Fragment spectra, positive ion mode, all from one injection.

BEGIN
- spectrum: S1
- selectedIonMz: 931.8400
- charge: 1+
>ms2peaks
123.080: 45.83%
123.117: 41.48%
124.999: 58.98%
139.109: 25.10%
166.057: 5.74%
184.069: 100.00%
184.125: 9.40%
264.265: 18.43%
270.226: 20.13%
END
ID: Ion formula probably C59H112NO6+. What was isolated is the M+1 isotope of that ion. It comes off at 12.1 min. Collision energy 72.

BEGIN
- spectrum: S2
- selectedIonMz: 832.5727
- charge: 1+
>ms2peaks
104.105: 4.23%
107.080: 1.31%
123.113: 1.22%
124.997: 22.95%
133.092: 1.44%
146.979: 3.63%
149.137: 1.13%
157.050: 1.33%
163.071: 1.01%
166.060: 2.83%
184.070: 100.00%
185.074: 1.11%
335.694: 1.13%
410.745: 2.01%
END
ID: Ion formula probably C46H84NNaO8P+. Another ion of the same compound would help confirm this. It comes off at 11.0 min. Collision energy 64.

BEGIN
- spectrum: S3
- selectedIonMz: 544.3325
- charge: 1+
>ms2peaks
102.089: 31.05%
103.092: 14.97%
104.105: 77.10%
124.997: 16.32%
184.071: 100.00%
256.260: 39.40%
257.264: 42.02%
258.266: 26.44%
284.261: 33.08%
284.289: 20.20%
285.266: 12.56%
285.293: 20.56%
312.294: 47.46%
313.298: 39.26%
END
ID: Ion formula probably C28H51NO7P+. This scan alone may not settle the call. It comes off at 10.7 min. Collision energy 41.

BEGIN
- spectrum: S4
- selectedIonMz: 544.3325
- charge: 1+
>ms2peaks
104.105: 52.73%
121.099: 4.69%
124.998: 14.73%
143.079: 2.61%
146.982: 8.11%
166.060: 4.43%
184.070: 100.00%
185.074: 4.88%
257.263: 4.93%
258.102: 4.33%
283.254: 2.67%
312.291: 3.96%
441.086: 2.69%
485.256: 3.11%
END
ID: Likely the lipid LPC 20:4 (C28H50NO7P, [M+H]+). It comes off at 13.8 min. Collision energy 41.

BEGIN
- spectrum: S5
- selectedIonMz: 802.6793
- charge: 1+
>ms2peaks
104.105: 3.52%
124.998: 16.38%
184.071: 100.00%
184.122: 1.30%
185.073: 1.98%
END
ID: Tentatively the lipid SM 40:2;O2 (C45H89N2O6P, [M+NH4]+). Another ion of the same compound would help confirm this. It comes off at 12.4 min. Collision energy 62.

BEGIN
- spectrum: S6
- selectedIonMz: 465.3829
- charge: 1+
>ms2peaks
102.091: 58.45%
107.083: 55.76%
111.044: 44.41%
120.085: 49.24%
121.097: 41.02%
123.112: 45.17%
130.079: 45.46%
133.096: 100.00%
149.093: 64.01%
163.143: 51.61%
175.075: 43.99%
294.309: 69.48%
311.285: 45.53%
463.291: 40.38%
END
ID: Fragments with one fitting formula: 111.044 C6H7O2+. Formula: undetermined. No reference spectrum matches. It comes off at 10.1 min. Collision energy 35.

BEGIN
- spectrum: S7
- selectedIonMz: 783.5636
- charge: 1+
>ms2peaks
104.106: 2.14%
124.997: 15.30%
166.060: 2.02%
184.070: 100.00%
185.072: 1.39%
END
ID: Ion formula probably C43H80N2O8P+. Another ion of the same compound would help confirm this. It comes off at 10.8 min. Collision energy 60.

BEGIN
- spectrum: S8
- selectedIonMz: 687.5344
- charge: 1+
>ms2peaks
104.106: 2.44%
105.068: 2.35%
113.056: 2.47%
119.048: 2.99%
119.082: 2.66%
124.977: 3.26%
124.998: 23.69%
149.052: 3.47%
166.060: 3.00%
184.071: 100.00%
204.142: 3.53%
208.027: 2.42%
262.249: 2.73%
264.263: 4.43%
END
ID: Composition C38H76N2O6P+; not identified further. It comes off at 10.7 min. Collision energy 53.

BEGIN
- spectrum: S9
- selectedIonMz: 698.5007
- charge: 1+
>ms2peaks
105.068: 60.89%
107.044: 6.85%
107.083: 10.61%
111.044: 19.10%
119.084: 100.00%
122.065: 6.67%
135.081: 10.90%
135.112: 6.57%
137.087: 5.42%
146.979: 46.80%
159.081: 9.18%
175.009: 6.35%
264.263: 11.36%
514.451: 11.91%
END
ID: Fragments with one fitting formula: 119.084 C9H11+. Formula: undetermined. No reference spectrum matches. It comes off at 10.7 min. Collision energy 53.

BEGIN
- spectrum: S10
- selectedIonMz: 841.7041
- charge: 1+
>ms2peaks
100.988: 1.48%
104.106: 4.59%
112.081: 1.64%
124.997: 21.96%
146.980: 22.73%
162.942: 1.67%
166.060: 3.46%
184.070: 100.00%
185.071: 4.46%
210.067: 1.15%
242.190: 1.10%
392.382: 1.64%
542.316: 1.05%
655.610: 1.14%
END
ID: Ion formula probably C49H98N2O6P+. This scan alone may not settle the call. It comes off at 12.6 min. Collision energy 65.

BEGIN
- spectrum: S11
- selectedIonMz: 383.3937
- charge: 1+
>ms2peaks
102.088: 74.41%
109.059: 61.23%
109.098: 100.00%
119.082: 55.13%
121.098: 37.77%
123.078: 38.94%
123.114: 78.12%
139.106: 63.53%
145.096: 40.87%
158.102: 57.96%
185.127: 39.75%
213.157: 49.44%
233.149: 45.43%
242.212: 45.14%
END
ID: Fragments with one fitting formula: 145.096 C6H13N2O2+. Formula: undetermined. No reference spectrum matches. It comes off at 10.1 min. Collision energy 28.

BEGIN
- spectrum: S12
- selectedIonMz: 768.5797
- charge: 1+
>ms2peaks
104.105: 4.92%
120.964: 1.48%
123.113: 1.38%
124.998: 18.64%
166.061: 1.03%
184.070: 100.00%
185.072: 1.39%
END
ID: Ion formula probably C44H81NO7P+. What was isolated is the M+2 isotope of that ion. It comes off at 14.2 min. Collision energy 59.

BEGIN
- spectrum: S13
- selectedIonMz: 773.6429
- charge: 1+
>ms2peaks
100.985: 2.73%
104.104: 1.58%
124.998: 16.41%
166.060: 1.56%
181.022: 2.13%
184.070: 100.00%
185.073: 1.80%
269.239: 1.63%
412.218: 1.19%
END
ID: Composition C44H90N2O6P+; not identified further. This scan alone may not settle the call. It comes off at 12.7 min. Collision energy 59.

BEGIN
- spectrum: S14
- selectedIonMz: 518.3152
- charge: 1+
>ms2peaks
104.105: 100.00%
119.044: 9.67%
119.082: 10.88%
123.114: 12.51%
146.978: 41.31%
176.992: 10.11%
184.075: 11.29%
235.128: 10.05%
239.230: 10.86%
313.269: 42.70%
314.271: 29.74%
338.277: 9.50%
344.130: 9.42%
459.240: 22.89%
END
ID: Losses from the precursor: C3H9N to 459.240. Ion formula probably C24H50NNaO7P+. Another ion of the same compound would help confirm this. It comes off at 13.5 min. Collision energy 39.

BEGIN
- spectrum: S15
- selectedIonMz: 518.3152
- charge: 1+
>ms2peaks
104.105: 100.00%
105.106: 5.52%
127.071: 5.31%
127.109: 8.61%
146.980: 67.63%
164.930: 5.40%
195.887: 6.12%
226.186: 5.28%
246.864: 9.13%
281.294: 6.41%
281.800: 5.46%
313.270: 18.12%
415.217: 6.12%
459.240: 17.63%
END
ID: Losses from the precursor: C3H9N to 459.240. Fragment formulas: 415.217 C19H37NaO6P+, 313.270 C19H37O3+, 146.980 C2H5NaO4P+, 127.071 C5H12NaO2+, 104.105 C5H14NO+. Likely the lipid LPC 16:0 (C24H50NO7P, [M+Na]+). It comes off at 14.3 min. Collision energy 39.

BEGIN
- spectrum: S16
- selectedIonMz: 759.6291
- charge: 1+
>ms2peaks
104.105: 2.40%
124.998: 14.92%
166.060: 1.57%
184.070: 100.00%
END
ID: Composition C43H88N2O6P+; not identified further. This scan alone may not settle the call. It comes off at 12.1 min. Collision energy 58.

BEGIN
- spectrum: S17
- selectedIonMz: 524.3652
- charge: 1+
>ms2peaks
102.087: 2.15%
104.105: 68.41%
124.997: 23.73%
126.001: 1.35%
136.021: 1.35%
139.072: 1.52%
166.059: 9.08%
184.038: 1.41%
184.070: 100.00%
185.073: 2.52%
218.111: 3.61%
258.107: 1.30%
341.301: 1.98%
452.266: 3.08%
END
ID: Composition C26H55NO7P+; not identified further. This scan alone may not settle the call. It comes off at 12.5 min. Collision energy 39.

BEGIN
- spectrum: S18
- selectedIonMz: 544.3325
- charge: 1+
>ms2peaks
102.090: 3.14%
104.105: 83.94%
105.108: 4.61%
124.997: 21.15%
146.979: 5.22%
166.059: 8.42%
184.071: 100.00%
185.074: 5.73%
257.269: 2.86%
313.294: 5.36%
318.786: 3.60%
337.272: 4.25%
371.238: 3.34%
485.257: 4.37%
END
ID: Assigned ions: 337.272 C21H37O3+, 104.105 C5H14NO+. Likely the lipid LPC 20:4 (C28H50NO7P, [M+H]+). It comes off at 13.4 min. Collision energy 41.

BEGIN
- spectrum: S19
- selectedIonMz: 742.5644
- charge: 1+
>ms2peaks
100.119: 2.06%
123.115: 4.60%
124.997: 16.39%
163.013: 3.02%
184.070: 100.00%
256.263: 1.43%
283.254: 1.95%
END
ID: Ion formula probably C42H81NO7P+. This scan alone may not settle the call. It comes off at 11.7 min. Collision energy 57.

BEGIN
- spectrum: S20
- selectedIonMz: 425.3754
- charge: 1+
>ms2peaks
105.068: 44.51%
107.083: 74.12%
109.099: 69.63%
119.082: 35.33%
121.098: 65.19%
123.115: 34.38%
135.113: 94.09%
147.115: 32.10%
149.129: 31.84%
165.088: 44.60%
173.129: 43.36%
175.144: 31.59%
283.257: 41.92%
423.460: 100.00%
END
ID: Assigned ions: 147.115 C11H15+, 123.115 C9H15+. Composition C30H49O+; not identified further. Much of the strong signal is not assigned to this ion. It comes off at 10.2 min. Collision energy 32.

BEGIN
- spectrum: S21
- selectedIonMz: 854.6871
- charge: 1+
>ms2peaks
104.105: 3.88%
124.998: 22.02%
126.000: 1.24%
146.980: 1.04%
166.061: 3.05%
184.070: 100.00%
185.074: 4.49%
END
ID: Composition C50H95NO7P+; not identified further. What was isolated is the M+2 isotope of that ion. It comes off at 12.3 min. Collision energy 66.

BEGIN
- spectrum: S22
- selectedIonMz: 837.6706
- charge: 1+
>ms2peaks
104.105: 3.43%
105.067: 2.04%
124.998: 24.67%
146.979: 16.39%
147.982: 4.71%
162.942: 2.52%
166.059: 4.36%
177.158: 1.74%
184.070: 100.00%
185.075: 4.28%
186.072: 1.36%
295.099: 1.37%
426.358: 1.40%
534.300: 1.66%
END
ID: Composition C47H95N2NaO6P+; not identified further. Another ion of the same compound would help confirm this. It comes off at 13.0 min. Collision energy 65.

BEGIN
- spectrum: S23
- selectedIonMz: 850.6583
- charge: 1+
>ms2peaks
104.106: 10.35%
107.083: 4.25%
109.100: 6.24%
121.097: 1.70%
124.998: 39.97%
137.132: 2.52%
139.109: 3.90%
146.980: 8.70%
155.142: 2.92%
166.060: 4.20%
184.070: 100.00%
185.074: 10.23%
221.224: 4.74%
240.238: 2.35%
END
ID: Fragments with one fitting formula: 109.100 C8H13+, 104.106 C5H14NO+. Formula: undetermined. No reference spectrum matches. It comes off at 12.1 min. Collision energy 66.

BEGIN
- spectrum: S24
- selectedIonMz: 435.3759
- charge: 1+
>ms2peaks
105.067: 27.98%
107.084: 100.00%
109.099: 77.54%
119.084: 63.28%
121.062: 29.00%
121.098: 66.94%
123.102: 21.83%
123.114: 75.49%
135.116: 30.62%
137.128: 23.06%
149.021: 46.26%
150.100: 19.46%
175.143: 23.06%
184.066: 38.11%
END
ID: Fragments with one fitting formula: 135.116 C10H15+, 119.084 C9H11+. Formula: undetermined. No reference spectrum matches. It comes off at 10.3 min. Collision energy 32.

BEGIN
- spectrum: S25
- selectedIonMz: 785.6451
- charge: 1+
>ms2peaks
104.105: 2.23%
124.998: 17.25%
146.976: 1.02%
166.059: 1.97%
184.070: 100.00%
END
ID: Composition C45H90N2O6P+; not identified further. This scan alone may not settle the call. It comes off at 11.9 min. Collision energy 60.

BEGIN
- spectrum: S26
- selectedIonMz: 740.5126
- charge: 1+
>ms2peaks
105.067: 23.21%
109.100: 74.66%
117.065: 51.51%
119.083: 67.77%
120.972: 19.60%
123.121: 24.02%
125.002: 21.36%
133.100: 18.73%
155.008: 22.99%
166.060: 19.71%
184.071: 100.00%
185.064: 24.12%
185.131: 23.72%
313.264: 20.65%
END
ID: Composition C41H75NO8P+; not identified further. This scan alone may not settle the call. It comes off at 11.0 min. Collision energy 57.

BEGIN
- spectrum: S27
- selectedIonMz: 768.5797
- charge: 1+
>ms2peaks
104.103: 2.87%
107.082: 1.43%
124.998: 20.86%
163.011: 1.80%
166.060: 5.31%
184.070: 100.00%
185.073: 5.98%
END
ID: Ion formula probably C44H81NO7P+. What was isolated is the M+2 isotope of that ion. It comes off at 11.3 min. Collision energy 59.

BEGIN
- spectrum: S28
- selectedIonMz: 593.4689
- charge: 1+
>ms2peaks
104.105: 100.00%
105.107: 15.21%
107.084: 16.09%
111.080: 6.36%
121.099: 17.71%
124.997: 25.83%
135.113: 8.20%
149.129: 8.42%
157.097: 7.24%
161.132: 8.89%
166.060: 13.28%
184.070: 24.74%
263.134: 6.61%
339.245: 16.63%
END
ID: Tentatively the lipid LPC O-24:1 (C32H66NO6P, [M+H]+). What was isolated is the M+1 isotope of that ion. It comes off at 10.5 min. Collision energy 45.

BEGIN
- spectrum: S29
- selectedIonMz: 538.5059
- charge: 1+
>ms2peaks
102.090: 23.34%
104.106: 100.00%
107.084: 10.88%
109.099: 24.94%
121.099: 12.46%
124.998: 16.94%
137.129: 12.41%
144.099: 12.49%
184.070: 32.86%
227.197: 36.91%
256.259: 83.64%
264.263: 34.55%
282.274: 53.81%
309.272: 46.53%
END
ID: Fragments with one fitting formula: 104.106 C5H14NO+. Formula: undetermined. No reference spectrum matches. It comes off at 10.6 min. Collision energy 41.

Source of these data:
Organism or sample type: Homo sapiens
Acquired on: Agilent 6550 QTOF
Method: RPLC positive mode
Material: follicular fluid
Clinical group: unexplained infertility
Run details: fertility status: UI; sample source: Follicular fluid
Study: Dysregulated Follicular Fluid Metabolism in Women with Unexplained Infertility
